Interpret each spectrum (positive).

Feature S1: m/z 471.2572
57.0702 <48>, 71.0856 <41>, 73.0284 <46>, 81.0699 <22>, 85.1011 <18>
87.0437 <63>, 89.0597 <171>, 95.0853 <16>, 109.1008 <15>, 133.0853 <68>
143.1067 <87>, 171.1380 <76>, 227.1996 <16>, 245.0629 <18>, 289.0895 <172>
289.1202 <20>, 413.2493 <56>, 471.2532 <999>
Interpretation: Small ions: 171.1380 C10H19O2+, 143.1067 C8H15O2+, 95.0853 C7H11+, 89.0597 C4H9O2+, 87.0437 C4H7O2+, 85.1011 C6H13+, 81.0699 C6H9+, 73.0284 C3H5O2+, 71.0856 C5H11+, 57.0702 C4H9+. No formula scored well. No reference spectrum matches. Eluted at 412 s.

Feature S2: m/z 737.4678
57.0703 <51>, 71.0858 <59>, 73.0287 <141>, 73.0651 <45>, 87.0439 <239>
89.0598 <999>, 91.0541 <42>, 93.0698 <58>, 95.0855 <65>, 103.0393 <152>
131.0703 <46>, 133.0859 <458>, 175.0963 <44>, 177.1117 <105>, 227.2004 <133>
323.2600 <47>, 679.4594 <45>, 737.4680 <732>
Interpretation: Formula candidates: C37H69O14+, score 0.71. If right, neutral C37H68O14, [M+H]+. If C37H69O14+: peaks explained: 227.2004 C14H27O2+, 175.0963 C8H15O4+, 131.0703 C6H11O3+, 103.0393 C4H7O3+, 95.0855 C7H11+, 93.0698 C7H9+, 91.0541 C7H7+, 89.0598 C4H9O2+, 87.0439 C4H7O2+, 73.0651 C4H9O+, 73.0287 C3H5O2+, 71.0858 C5H11+, 57.0703 C4H9+. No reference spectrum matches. Eluted at 401 s.

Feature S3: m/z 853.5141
57.0703 <279> "C4H9+", 67.0547 <114> "C5H7+", 71.0860 <94> "C5H11+", 73.0288 <114> "C3H5O2+", 73.0652 <108> "C4H9O+"
79.0545 <242> "C6H7+", 81.0339 <110> "C5H5O+", 87.0442 <605> "C4H7O2+", 89.0597 <859> "C4H9O2+", 103.0388 <134> "C4H7O3+"
105.0698 <98> "C8H9+", 131.0850 <116> "C10H11+", 133.0860 <441>, 227.2009 <292> "C14H27O2+", 305.1561 <115>
319.1357 <100> "C12H24NaO8+", 447.3491 <138>, 853.5116 <999> "C40H78NaO17+ precursor"
Interpretation: Tentative composition C40H78NaO17+. Another ion of the same compound would help confirm this. Eluted at 401 s.

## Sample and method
Source: Homo sapiens
Mass spectrometer: Q Exactive
Preparation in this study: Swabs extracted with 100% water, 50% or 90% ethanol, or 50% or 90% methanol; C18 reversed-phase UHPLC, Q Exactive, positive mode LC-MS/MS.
Swab type: S1
Extract: 100% water
Method: C18 RP-UHPLC Q Exactive positive
Material: feces
Study: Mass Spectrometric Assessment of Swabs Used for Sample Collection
Keywords: Swab, metabolomics, GNPS, feces
Repository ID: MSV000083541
